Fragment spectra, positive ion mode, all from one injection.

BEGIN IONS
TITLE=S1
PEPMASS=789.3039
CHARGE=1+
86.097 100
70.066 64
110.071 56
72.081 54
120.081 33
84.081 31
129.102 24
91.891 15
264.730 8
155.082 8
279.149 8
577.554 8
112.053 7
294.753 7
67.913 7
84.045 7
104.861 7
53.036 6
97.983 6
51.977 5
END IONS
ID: Fragments with one fitting formula: 155.082 C7H11N2O2+, 129.102 C6H13N2O+, 120.081 C8H10N+, 110.071 C5H8N3+, 86.097 C5H12N+, 84.081 C5H10N+, 84.045 C4H6NO+, 72.081 C4H10N+, 70.066 C4H8N+. Possible markers: 120.081 (phenylalanine immonium), 110.071 (histidine immonium), 86.097 (leucine or isoleucine immonium). Retention 221 s.

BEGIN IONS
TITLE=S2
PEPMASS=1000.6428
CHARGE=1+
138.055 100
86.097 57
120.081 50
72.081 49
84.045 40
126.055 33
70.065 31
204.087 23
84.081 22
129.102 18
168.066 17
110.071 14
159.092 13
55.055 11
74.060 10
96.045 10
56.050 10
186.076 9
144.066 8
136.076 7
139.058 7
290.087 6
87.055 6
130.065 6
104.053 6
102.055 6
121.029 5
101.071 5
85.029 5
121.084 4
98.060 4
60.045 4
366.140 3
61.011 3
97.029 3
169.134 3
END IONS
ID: Fragments with one fitting formula: 168.066 C8H10NO3+, 159.092 C10H11N2+, 144.066 C6H10NO3+, 138.055 C7H8NO2+, 136.076 C8H10NO+, 130.065 C9H8N+, 129.102 C6H13N2O+, 126.055 C6H8NO2+, 120.081 C8H10N+, 110.071 C5H8N3+, 102.055 C4H8NO2+, 101.071 C4H9N2O+, 96.045 C5H6NO+, 87.055 C3H7N2O+, 86.097 C5H12N+, 84.081 C5H10N+, 84.045 C4H6NO+, 74.060 C3H8NO+, 72.081 C4H10N+, 70.065 C4H8N+, 56.050 C3H6N+, 55.055 C4H7+. Possible markers: 120.081 (phenylalanine immonium), 86.097 (leucine or isoleucine immonium), 84.081 (lysine or pipecolate immonium). Retention 242 s.

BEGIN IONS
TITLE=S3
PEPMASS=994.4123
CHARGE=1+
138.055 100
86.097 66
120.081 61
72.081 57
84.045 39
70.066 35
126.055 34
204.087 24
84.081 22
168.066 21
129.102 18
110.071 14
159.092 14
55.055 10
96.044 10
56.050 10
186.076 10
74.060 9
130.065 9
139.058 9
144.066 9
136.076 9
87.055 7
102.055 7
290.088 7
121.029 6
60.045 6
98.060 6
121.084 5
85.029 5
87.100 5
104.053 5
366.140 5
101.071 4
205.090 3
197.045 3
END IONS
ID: Fragments with one fitting formula: 168.066 C8H10NO3+, 159.092 C10H11N2+, 144.066 C6H10NO3+, 138.055 C7H8NO2+, 136.076 C8H10NO+, 130.065 C9H8N+, 129.102 C6H13N2O+, 126.055 C6H8NO2+, 120.081 C8H10N+, 110.071 C5H8N3+, 102.055 C4H8NO2+, 98.060 C5H8NO+, 96.044 C5H6NO+, 87.055 C3H7N2O+, 86.097 C5H12N+, 84.081 C5H10N+, 84.045 C4H6NO+, 74.060 C3H8NO+, 72.081 C4H10N+, 70.066 C4H8N+, 60.045 C2H6NO+, 56.050 C3H6N+, 55.055 C4H7+. Possible markers: 120.081 (phenylalanine immonium), 86.097 (leucine or isoleucine immonium), 84.081 (lysine or pipecolate immonium). Retention 243 s.

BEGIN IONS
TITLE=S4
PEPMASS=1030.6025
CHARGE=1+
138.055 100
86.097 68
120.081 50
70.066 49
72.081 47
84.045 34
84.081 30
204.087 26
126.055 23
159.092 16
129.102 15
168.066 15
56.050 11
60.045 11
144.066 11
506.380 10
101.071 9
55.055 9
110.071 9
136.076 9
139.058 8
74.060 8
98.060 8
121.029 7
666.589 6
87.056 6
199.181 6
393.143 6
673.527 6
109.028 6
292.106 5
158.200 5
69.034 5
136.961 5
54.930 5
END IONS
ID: Fragments with one fitting formula: 168.066 C8H10NO3+, 159.092 C10H11N2+, 144.066 C6H10NO3+, 138.055 C7H8NO2+, 136.076 C8H10NO+, 129.102 C6H13N2O+, 126.055 C6H8NO2+, 120.081 C8H10N+, 110.071 C5H8N3+, 109.028 C6H5O2+, 101.071 C4H9N2O+, 98.060 C5H8NO+, 87.056 C3H7N2O+, 86.097 C5H12N+, 84.081 C5H10N+, 84.045 C4H6NO+, 74.060 C3H8NO+, 72.081 C4H10N+, 70.066 C4H8N+, 69.034 C4H5O+, 60.045 C2H6NO+, 56.050 C3H6N+, 55.055 C4H7+. Possible markers: 159.092 (tryptophan immonium), 120.081 (phenylalanine immonium), 86.097 (leucine or isoleucine immonium). Retention 260 s.

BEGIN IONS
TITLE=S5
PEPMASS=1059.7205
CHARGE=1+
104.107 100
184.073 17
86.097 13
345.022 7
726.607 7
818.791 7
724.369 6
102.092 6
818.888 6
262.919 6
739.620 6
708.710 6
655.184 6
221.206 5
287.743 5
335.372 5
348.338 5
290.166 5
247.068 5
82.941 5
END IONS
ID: Fragments with one fitting formula: 104.107 C5H14NO+, 102.092 C5H12NO+, 86.097 C5H12N+. Possible markers: 104.107 (choline). Retention 336 s.

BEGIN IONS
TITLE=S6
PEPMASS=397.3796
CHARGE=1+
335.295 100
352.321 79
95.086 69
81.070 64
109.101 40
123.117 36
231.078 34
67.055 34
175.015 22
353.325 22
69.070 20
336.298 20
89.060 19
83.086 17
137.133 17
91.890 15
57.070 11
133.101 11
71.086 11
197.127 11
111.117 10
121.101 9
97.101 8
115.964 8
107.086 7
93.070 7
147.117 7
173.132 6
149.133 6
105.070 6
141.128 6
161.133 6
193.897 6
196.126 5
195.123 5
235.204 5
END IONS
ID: Precursor loses C2H7N to 352.321. Fragments with one fitting formula: 173.132 C13H17+, 161.133 C12H17+, 149.133 C11H17+, 147.117 C11H15+, 141.128 C9H17O+, 137.133 C10H17+, 133.101 C10H13+, 123.117 C9H15+, 121.101 C9H13+, 111.117 C8H15+, 109.101 C8H13+, 107.086 C8H11+, 105.070 C8H9+, 97.101 C7H13+, 95.086 C7H11+, 93.070 C7H9+, 89.060 C4H9O2+, 83.086 C6H11+, 81.070 C6H9+, 71.086 C5H11+, 69.070 C5H9+, 67.055 C5H7+, 57.070 C4H9+. Possible markers: 89.060 (polyethylene glycol unit). Tentative formulas, best first: C24H49N2O2+ (score 0.17, explains 66%). Retention 371 s.

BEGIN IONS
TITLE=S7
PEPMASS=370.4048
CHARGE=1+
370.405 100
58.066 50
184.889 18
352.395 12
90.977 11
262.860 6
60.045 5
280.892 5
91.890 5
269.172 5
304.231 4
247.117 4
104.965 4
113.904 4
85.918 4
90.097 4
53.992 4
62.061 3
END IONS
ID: Best ion formula, uncertain: C24H52NO+. Retention 400 s.
Peak assignments: 58.066: C3H8N+; 60.045: C2H6NO+; 62.061: C2H8NO+; 352.395: C24H50N+ (loss of H2O); 370.405: precursor

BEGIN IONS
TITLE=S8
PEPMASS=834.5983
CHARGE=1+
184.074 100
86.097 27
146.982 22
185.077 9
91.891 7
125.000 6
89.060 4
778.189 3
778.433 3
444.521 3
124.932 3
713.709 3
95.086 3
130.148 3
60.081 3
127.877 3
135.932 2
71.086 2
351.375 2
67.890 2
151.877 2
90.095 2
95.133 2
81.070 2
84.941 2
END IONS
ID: Likely the lipid PC 40:6 (C48H84NO8P, [M+H]+). Another ion of the same compound would help confirm this. Retention 434 s.
Peak assignments: 86.097: C5H12N+; 125.000: C2H6O4P+; 184.074: C5H15NO4P+

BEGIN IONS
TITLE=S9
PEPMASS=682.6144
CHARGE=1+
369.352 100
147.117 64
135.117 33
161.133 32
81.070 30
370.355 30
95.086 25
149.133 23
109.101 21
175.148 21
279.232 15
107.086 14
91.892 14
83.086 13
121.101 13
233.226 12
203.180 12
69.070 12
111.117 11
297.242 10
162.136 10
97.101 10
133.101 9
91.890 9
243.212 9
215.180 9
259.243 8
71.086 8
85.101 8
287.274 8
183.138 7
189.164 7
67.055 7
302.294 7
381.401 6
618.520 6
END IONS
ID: Likely the lipid CE 18:2;O (C45H76O3, [M+NH4]+). Retention 447 s.
Peak assignments: 67.055: C5H7+; 69.070: C5H9+; 71.086: C5H11+; 81.070: C6H9+; 83.086: C6H11+; 85.101: C6H13+; 95.086: C7H11+; 97.101: C7H13+; 107.086: C8H11+; 109.101: C8H13+; 111.117: C8H15+; 121.101: C9H13+; 133.101: C10H13+; 135.117: C10H15+; 147.117: C11H15+; 149.133: C11H17+; 161.133: C12H17+; 175.148: C13H19+; 183.138: C11H19O2+; 189.164: C14H21+; 203.180: C15H23+; 215.180: C16H23+; 233.226: C17H29+; 243.212: C18H27+; 259.243: C19H31+; 279.232: C18H31O2+; 287.274: C21H35+; 297.242: C18H33O3+; 369.352: C27H45+

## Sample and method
Source: Mus musculus
Acquired on: Q Exactive
Study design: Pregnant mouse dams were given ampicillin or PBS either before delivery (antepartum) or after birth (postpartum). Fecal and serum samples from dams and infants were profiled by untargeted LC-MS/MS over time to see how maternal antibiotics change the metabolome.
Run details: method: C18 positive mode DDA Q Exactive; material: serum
Dataset: Maternal Infant Mouse Antibiotics
